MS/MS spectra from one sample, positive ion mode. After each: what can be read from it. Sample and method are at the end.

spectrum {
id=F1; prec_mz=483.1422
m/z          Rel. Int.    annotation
169.0483     21           C8H9O4+
217.0235     38
218.0249     13
220.0672     80
221.0728     11
238.0771     100
239.0791     10
289.0942     6
307.1089     55           C13H13F2N6O+ (loss of C6H8O6)
308.1057     6
}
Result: Tentatively O=C(O)C1OC(OC(Cn2cncn2)(Cn2cncn2)c2ccc(F)cc2F)C(O)C(O)C1O or a related isomer (C19H20F2N6O7, [M+H]+). Estimated probability 0.69. Elutes at 72 s.
Candidates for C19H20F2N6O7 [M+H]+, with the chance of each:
- O=C(O)C1OC(OC(Cn2cncn2)(Cn2cncn2)c2ccc(F)cc2F)C(O)C(O)C1O, p=0.69
- other, p=0.31

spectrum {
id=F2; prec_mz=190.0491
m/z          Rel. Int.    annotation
89.0360      15
105.0734     5
116.0486     16           C8H6N+ (loss of C2H2O3)
117.0552     5
120.0786     9
133.0645     5
144.0431     22           C9H6NO+ (loss of CH2O2)
146.0626     16
162.0529     100          C9H8NO2+ (loss of CO)
163.0602     12
}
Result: Best ion formula, uncertain: C10H8NO3+. This spectrum alone may not be enough to confirm it. Estimated probability 0.73. Elutes at 76 s.
Candidates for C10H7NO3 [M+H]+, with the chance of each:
- Kynurenic acid, O=C(O)c1cc(=O)c2ccccc2[nH]1, p=0.41
- 8-hydroxy-2-quinolinecarboxylic acid, O=C(O)c1ccc2cccc(O)c2n1, p=0.03
- other, p=0.56

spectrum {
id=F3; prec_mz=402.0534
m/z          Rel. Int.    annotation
105.0311     28           C5H3N3+•
123.0539     18           C6H7N2O+
125.0034     21           C4H3N3S+•
126.0098     100
127.0094     19
144.0244     19
156.0188     24
211.9922     22
224.0276     44
259.0325     35           C12H7N2O5+ (loss of CH9N3OS2)
}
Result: [M+H]+ of C13H15N5O6S2; best candidate, uncertain: CON=C(C(=O)NC(C(=O)O)C1NC(C(=O)O)=CCS1)c1csc(N)n1. Estimated probability 0.57. Elutes at 82 s.
Candidates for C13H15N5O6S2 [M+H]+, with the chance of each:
- CON=C(C(=O)NC(C(=O)O)C1NC(C(=O)O)=CCS1)c1csc(N)n1, p=0.57
- other, p=0.43

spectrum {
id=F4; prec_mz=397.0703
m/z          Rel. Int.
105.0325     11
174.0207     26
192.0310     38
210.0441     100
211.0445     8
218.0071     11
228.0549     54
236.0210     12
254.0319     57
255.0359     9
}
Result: Ranked ion formulas (unconfirmed): C16H17N2O8S+ (score 0.15, explains 97%). Elutes at 84 s.

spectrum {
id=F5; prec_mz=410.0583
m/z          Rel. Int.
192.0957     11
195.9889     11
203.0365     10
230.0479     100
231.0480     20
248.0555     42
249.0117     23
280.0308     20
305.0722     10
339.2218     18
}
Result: Ranked ion formulas (unconfirmed): C12H17N3O11P+ (score 0.31, explains 87%). Elutes at 131 s.

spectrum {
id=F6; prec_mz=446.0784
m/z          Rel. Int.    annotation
125.0028     100          C4H3N3S+•
126.0099     85
137.0328     90           C6H5N2O2+
149.0339     73           C7H5N2O2+
156.0210     64           C5H6N3OS+
167.0441     95           C7H7N2O3+
181.0601     48           C8H9N2O3+
199.0527     30           C8H11N2O2S+
306.0652     35
338.0909     37
}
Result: Likely formula C15H19N5O7S2 ([M+H]+, ion C15H20N5O7S2+). Estimated probability 0.89. Elutes at 142 s.

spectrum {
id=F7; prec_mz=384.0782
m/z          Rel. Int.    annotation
113.0270     39
125.0031     100          C4H3N3S+•
126.0099     31
140.9977     50           C4H3N3OS+•
152.0167     41
156.0215     31           C5H6N3OS+
167.0257     66           C7H7N2OS+
199.0523     41           C8H11N2O2S+ (loss of C6H7N3O2S)
227.0464     31           C9H11N2O3S+ (loss of C5H7N3OS)
260.0573     26           C11H10N5OS+ (loss of C3H8O3S)
}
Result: Best ion formula, uncertain: C14H18N5O4S2+. Estimated probability 0.66. Elutes at 150 s.

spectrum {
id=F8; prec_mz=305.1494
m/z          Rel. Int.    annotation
172.1014     19
186.1111     24           C9H16NO3+ (loss of C7H5NO)
199.1226     43           C13H15N2+ (loss of C3H6O4)
214.1103     27
227.1170     100          C14H15N2O+ (loss of C2H6O3)
245.1260     21           C14H17N2O2+ (loss of C2H4O2)
259.1454     38
273.1268     30
287.1378     90           C16H19N2O3+ (loss of H2O)
305.1529     21
}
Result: Best ion formula, uncertain: C16H21N2O4+. Estimated probability 0.58. Elutes at 159 s.

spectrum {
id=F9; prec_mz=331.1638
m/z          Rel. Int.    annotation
196.1093     19           C11H16O3+•
211.1190     15           C11H17NO3+•
212.1056     20           C14H14NO+ (loss of C4H9NO3)
224.1049     41           C15H14NO+ (loss of C3H9NO3)
226.1104     20
239.1152     71           C15H15N2O+ (loss of C3H8O3)
240.1153     12
253.1314     12           C16H17N2O+ (loss of C2H6O3)
254.1157     100          C16H16NO2+ (loss of C2H7NO2)
255.1185     19
}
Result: Best ion formula, uncertain: C18H23N2O4+. Estimated probability 0.69. Elutes at 160 s.

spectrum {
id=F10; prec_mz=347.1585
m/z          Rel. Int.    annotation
227.1171     22           C14H15N2O+ (loss of C4H8O4)
228.1030     17
245.1097     48
255.1126     29           C15H15N2O2+ (loss of C3H8O3)
261.1021     18           C17H13N2O+ (loss of CH10O4)
273.1227     100          C15H17N2O3+ (loss of C3H6O2)
274.1224     18
287.1389     29           C16H19N2O3+ (loss of C2H4O2)
302.1613     26           C17H22N2O3+•
347.1572     17           C18H23N2O5+ (precursor)
}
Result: Best ion formula, uncertain: C18H23N2O5+. A better scan would help confirm this. Estimated probability 0.65. Elutes at 177 s.

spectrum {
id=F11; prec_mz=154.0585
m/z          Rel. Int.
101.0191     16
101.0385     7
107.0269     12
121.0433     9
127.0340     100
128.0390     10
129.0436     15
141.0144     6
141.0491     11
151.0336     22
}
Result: No annotation. Elutes at 183 s.

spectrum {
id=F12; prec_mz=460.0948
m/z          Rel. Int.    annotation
125.0036     100          C4H3N3S+•
126.0104     85           C4H4N3S+
137.0318     26
149.0334     62           C7H5N2O2+
156.0225     60           C5H6N3OS+
167.0264     100          C7H7N2OS+
181.0589     38           C8H9N2O3+
199.0510     62
201.0456     29
227.0460     42           C9H11N2O3S+
}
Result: Best ion formula, uncertain: C16H22N5O7S2+. This ion alone may not settle the call. Estimated probability 0.90. Elutes at 183 s.

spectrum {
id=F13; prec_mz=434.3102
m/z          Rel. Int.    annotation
174.1443     20
198.1825     9
225.1487     6            C16H19N+•
238.1797     8            C14H24NO2+ (loss of C8H20O5)
241.0083     7
300.2156     21           C16H30NO4+ (loss of C6H14O3)
318.2246     15           C16H32NO5+ (loss of C6H12O2)
416.2966     38           C22H42NO6+ (loss of H2O)
417.3064     9
434.3116     100          C22H44NO7+ (precursor)
}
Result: [M+H]+ of C22H43NO7; best candidate, uncertain: CCC1OC(=O)C(C)C(O)C(C)C(O)C(C)(O)CC(C)CN(C)C(C)C(O)C1(C)O. Estimated probability 0.54. Elutes at 191 s.
Candidates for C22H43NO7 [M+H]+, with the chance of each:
- CCC1OC(=O)C(C)C(O)C(C)C(O)C(C)(O)CC(C)CN(C)C(C)C(O)C1(C)O, p=0.54
- other, p=0.46

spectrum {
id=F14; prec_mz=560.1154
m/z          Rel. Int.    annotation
138.0534     29           C7H8NO2+
139.0563     2
153.0768     7
167.0022     2
168.0644     4
185.0513     23           C8H7F2N2O+
200.0365     100
201.0399     10
202.0349     4            C4H9FNO7+
217.0243     3
}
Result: Best ion formula, uncertain: C22H24F2N3O10S+. Estimated probability 0.75. Elutes at 191 s.

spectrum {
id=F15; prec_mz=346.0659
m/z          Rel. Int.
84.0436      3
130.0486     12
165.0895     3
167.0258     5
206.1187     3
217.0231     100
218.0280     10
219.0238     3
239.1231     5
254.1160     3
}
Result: Precursor loses C5H7NO3 to 217.0231. By mass alone: 130.0486 C5H8NO3+. Elutes at 194 s.

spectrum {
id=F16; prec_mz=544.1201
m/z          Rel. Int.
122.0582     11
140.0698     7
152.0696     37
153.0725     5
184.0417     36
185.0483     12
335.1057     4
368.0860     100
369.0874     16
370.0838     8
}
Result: Precursor loses C6H8O6 to 368.0860. Ranked ion formulas (unconfirmed): C21H26N3O12S+ (score 0.12, explains 100%). Elutes at 194 s.

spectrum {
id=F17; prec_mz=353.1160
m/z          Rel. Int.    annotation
91.0539      41           C7H7+
94.0653      11           C6H8N+
114.0350     28
128.0511     100          C6H10NS+
160.0425     45           C6H10NO2S+ (loss of C10H11NO3)
174.0579     83           C7H12NO2S+ (loss of C9H9NO3)
177.1003     22           C10H13N2O+ (loss of C6H8O4S)
217.0635     29           C8H13N2O3S+ (loss of C8H8O2)
220.0396     22
263.1250     11           C15H19O4+ (loss of CH2N2OS)
}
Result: [M+H]+ of C16H20N2O5S; best candidate, uncertain: Benzylpenicilloic acid, CC1(C)SC(C(NC(=O)Cc2ccccc2)C(=O)O)NC1C(=O)O. Estimated probability 0.65. Elutes at 197 s.
Candidates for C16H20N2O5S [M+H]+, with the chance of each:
- Benzylpenicilloic acid, CC1(C)SC(C(NC(=O)Cc2ccccc2)C(=O)O)NC1C(=O)O, p=0.65
- CC1(C)C(C(=O)O)N2C(=O)C(NC(=O)Cc3ccccc3)C2[SH]1O, p=0.07
- other, p=0.28

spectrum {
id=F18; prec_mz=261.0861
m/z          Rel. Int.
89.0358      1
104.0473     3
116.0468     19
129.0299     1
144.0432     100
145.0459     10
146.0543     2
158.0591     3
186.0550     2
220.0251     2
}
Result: Ranked ion formulas (unconfirmed): C13H13N2O4+ (score 0.89, explains 57%). If right, neutral C13H12N2O4, [M+H]+. Elutes at 197 s.

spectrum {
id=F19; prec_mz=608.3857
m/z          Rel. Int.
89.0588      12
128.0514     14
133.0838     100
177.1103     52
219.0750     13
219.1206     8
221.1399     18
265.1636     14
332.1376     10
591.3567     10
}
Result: Composition C26H58NO14+; not identified further. A better scan would help confirm this. Much of the strong signal is not assigned to this ion. Elutes at 204 s.

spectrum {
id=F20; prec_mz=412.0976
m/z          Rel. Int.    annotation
114.0364     1
144.0438     3
231.0550     8
232.0583     1
312.1351     1
314.1292     33           C17H17FN3O2+ (loss of H2O4S)
315.1322     6
332.1400     100          C17H19FN3O3+ (loss of SO3)
333.1428     17
334.1441     2
}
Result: Likely sulfociprofloxacin, O=C(O)c1cn(C2CC2)c2cc(N3CCN(S(=O)(=O)O)CC3)c(F)cc2c1=O (C17H18FN3O6S, [M+H]+). Estimated probability 0.77. Elutes at 204 s.
Candidates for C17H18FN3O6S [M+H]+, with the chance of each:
- sulfociprofloxacin, O=C(O)c1cn(C2CC2)c2cc(N3CCN(S(=O)(=O)O)CC3)c(F)cc2c1=O, p=0.77
- other, p=0.23

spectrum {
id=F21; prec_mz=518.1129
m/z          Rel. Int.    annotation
203.0364     19
205.0337     6            C7H9O7+
297.0588     7
324.0691     100
325.0719     21
326.0667     27
342.0795     41
343.0833     8
344.0772     11
518.1130     10           C24H22ClFN3O7+ (precursor)
}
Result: Tentatively 1-hydroxymidazolam beta-glucuronide, O=C(O)C1OC(OCc2ncc3n2-c2ccc(Cl)cc2C(c2ccccc2F)=NC3)C(O)C(O)C1O or a related isomer (C24H21ClFN3O7, [M+H]+). Estimated probability 0.67. Elutes at 218 s.
Candidates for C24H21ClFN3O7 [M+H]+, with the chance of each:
- 1-hydroxymidazolam beta-glucuronide, O=C(O)C1OC(OCc2ncc3n2-c2ccc(Cl)cc2C(c2ccccc2F)=NC3)C(O)C(O)C1O, p=0.67
- 4-hydroxymidazolam beta-glucuronide, Cc1ncc2n1-c1ccc(Cl)cc1C(c1ccccc1F)=NC2OC1OC(C(=O)O)C(O)C(O)C1O, p=0.05
- other, p=0.28

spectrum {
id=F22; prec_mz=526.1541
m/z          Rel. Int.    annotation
127.0347     4
127.0646     19
128.0713     2
224.0620     54
225.0651     5
263.0800     3
281.0887     100
282.0932     16
350.1205     17           C16H15F3N5O+ (loss of C6H8O6)
351.1244     4
}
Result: Likely formula C22H22F3N5O7 ([M+H]+, ion C22H23F3N5O7+). Estimated probability 0.87. Elutes at 220 s.
Candidates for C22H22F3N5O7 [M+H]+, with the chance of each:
- CC(c1ncncc1F)C(Cn1cncn1)(OC1OC(C(=O)O)C(O)C(O)C1O)c1ccc(F)cc1F (in silico), p=0.18
- other, p=0.82

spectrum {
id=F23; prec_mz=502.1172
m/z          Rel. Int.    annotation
290.1096     1
291.1154     4
326.0840     100          C18H14ClFN3+ (loss of C6H8O6)
327.0869     20
328.0818     26
329.0854     4
502.1155     4            C24H22ClFN3O6+ (precursor)
}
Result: [M+H]+ of C24H21ClFN3O6; best candidate, uncertain: Cc1n2c(c[n+]1C1OC(C(=O)[O-])C(O)C(O)C1O)CN=C(c1ccccc1F)c1cc(Cl)ccc1-2. Estimated probability 0.70. Elutes at 221 s.
Candidates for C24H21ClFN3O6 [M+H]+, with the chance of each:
- Cc1n2c(c[n+]1C1OC(C(=O)[O-])C(O)C(O)C1O)CN=C(c1ccccc1F)c1cc(Cl)ccc1-2, p=0.70
- other, p=0.30

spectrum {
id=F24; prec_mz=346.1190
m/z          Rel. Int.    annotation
217.0407     37           C11H6FN2O2+ (loss of C6H11NO2)
235.0505     14           C11H8FN2O3+ (loss of C6H9NO)
258.0669     7
286.0628     13           C16H11FO4+•
287.0699     32           C16H12FO4+ (loss of CH5N3)
288.0716     4
305.0789     9            C14H12FN3O4+•
328.1088     55           C17H15FN3O3+ (loss of H2O)
329.1147     7
346.1195     100          C17H17FN3O4+ (precursor)
}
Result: Likely 3-oxociprofloxacin, O=C1CN(c2cc3c(cc2F)c(=O)c(C(=O)O)cn3C2CC2)CCN1 (C17H16FN3O4, [M+H]+). Estimated probability 0.70. Elutes at 224 s.
Candidates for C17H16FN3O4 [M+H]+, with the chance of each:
- 3-oxociprofloxacin, O=C1CN(c2cc3c(cc2F)c(=O)c(C(=O)O)cn3C2CC2)CCN1, p=0.70
- other, p=0.30

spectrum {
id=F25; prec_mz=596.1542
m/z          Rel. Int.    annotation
128.0512     66           C6H10NS+
144.0435     100          C9H6NO+
174.0567     42           C7H12NO2S+
186.0542     66
244.1069     46           C13H14N3O2+
300.0524     30
318.0634     65
330.1258     49
332.0793     40
336.0753     58
}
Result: Likely formula C25H29N3O12S ([M+H]+, ion C25H30N3O12S+). Estimated probability 0.72. Elutes at 224 s.
Candidates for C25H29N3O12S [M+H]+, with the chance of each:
- Cc1onc(-c2ccccc2)c1C(=O)NC(C(=O)O)C1NC(C(=O)OC2OC(C(=O)O)C(O)C(O)C2O)C(C)(C)S1 (in silico), p=0.17
- other, p=0.83

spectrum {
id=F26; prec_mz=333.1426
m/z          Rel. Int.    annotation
199.1212     6            C13H15N2+ (loss of C4H6O5)
210.0921     7
212.0961     8
227.0800     12           C13H11N2O2+ (loss of C4H10O3)
227.1172     27           C14H15N2O+ (loss of C3H6O4)
228.1203     7
240.0892     18           C14H12N2O2+•
241.0957     12           C14H13N2O2+ (loss of C3H8O3)
255.1120     100          C15H15N2O2+ (loss of C2H6O3)
256.1151     16
}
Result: Likely formula C17H20N2O5 ([M+H]+, ion C17H21N2O5+). Estimated probability 0.88. Elutes at 226 s.

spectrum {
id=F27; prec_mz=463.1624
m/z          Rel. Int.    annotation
114.0354     30           C5H8NS+
144.0431     100          C9H6NO+
160.0413     90           C6H10NO2S+
186.0531     81
187.0567     11
215.0801     18
228.0762     16           C12H10N3O2+
243.0760     30           C13H11N2O3+
286.1170     16           C15H16N3O3+ (loss of C6H11NO3S)
287.0462     21           C14H11N2O3S+ (loss of C7H16N2O3)
}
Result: Best ion formula, uncertain: C21H27N4O6S+. Estimated probability 0.61. Elutes at 227 s.
Candidates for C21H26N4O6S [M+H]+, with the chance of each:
- Cc1onc(-c2ccccc2)c1C(=O)NC(C(=O)NCCO)C1NC(C(=O)O)C(C)(C)S1 (in silico), p=0.13
- other, p=0.87

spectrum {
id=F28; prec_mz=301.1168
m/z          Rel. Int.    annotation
199.1183     31
210.0921     36
212.0943     37           C13H12N2O+•
227.0804     44           C13H11N2O2+ (loss of C3H6O2)
227.1175     100          C14H15N2O+ (loss of C2H2O3)
239.0807     35           C14H11N2O2+ (loss of C2H6O2)
240.0891     69           C14H12N2O2+•
241.0953     25
255.1127     63           C15H15N2O2+ (loss of CH2O2)
256.1167     21
}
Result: Likely formula C16H16N2O4 ([M+H]+, ion C16H17N2O4+). Estimated probability 0.80. Elutes at 228 s.

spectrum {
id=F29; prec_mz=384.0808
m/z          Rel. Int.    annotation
127.0340     21           C7H5F2+
138.0530     29           C7H8NO2+
155.0296     8            C8H5F2O+
197.0511     4
200.0351     11
206.0770     5            C12H10F2N+ (loss of C4H6N2O4S)
224.0623     100
225.0650     15
226.0819     4
232.0549     4
}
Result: [M+H]+ of C16H15F2N3O4S; best candidate, uncertain: Pantoprazole, COc1ccnc(CS(=O)c2nc3cc(OC(F)F)ccc3[nH]2)c1OC. Estimated probability 0.66. Elutes at 228 s.
Candidates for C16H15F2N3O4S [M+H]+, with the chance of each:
- Pantoprazole, COc1ccnc(CS(=O)c2nc3cc(OC(F)F)ccc3[nH]2)c1OC, p=0.66
- COc1ccnc(CS(=O)c2nc3ccc(C(O)(F)F)cc3[nH]2)c1OC, p=0.06
- COc1ccnc(CS(=O)n2cnc3cc(OC(F)F)ccc32)c1OC, p=0.03
- other, p=0.25

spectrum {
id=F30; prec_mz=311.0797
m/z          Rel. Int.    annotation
92.0478      10           C6H6N+
108.0424     43           C4H4N4+•
154.0594     15           C6H8N3O2+ (loss of C6H7NO2S)
156.0094     31
156.0752     100          C6H10N3O2+ (loss of C6H5NO2S)
173.0563     14           C9H7N3O+•
218.0216     9            C6H8N3O4S+ (loss of C6H7N)
230.0782     9
245.1021     13           C12H13N4O2+ (loss of H2O2S)
311.0790     10           C12H15N4O4S+ (precursor)
}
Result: Likely Sulfadimethoxine, COc1cc(NS(=O)(=O)c2ccc(N)cc2)nc(OC)n1 (C12H14N4O4S, [M+H]+). Likely class: Benzene and substituted derivatives. Estimated probability 0.78. Elutes at 229 s.
Candidates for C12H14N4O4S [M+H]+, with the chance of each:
- Sulfadimethoxine, COc1cc(NS(=O)(=O)c2ccc(N)cc2)nc(OC)n1, p=0.78
- sulphamoprine, COc1cc(OC)nc(NS(=O)(=O)c2ccc(N)cc2)n1, p=0.09
- Sulfadoxine, COc1ncnc(NS(=O)(=O)c2ccc(N)cc2)c1OC, p=0.05
- other, p=0.08

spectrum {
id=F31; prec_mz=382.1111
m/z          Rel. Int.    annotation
127.0336     25           C7H5F2+
138.0525     5
154.0432     4
155.0277     10
159.0548     6
206.0754     5            C12H10F2N+ (loss of C4H5FN4O3)
224.0615     100
225.0632     11
226.0817     4            C12H11F3N+ (loss of C4H4N4O3)
232.0563     5
}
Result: Likely formula C16H14F3N5O3 ([M+H]+, ion C16H15F3N5O3+). Estimated probability 0.88. Elutes at 230 s.

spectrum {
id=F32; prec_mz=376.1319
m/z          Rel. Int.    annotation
100.0375     4
128.0512     38           C6H10NS+
129.0539     3
144.0431     100          C9H6NO+
145.0467     9
146.0609     4
174.0573     24           C7H12NO2S+
186.0537     15
203.0813     5            C11H11N2O2+ (loss of C7H11NO2S)
244.1063     4
}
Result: [M+H]+ of C18H21N3O4S; best candidate, uncertain: Cc1onc(-c2ccccc2)c1C(=O)NCC1NC(C(=O)O)C(C)(C)S1. Estimated probability 0.69. Elutes at 231 s.
Candidates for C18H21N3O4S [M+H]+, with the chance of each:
- Cc1onc(-c2ccccc2)c1C(=O)NCC1NC(C(=O)O)C(C)(C)S1, p=0.69
- other, p=0.31

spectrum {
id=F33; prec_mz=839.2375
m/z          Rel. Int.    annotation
128.0511     15           C6H10NS+
160.0415     51           C6H10NO2S+
174.0572     85           C7H12NO2S+
186.0538     14
203.0807     14           C11H11N2O2+
244.1072     12
330.1263     11
376.1313     100
377.1342     20
420.1219     22
}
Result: [2M+H]+ of C19H21N3O6S; best candidate, uncertain: Cc1onc(-c2ccccc2)c1C(=O)NC(C(=O)O)C1NC(C(=O)O)C(C)(C)S1. This ion alone may not settle the call. Estimated probability 0.55. Elutes at 232 s.

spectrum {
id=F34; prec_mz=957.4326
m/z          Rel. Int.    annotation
151.0721     32           C7H9N3O+•
160.0405     57
174.0574     36
179.1037     20           C9H13N3O+•
376.1299     100
399.1652     93
400.1658     24
402.1115     21
420.1207     41
749.3741     30
}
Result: Likely formula C47H64N4O17 ([M+H]+, ion C47H65N4O17+). A better scan would help confirm this. Estimated probability 0.84. Elutes at 235 s.
Candidates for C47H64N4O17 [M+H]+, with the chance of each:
- COC1C=COC2(C)Oc3c(C)c(O)c4c(O)c(c(C=NN5CCN(C)CC5)c(O)c4c3C2=O)NC(=O)C(C)=CC=CC(C)C(O)C(C)C(O)C(C)C(OC2OC(C(=O)O)C(O)C(O)C2O)C1C (in silico), p=0.10
- other, p=0.90

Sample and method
Organism or sample type: Homo sapiens
Instrument: maXis
Material: plasma
Data set: S aureus infection biomarkers
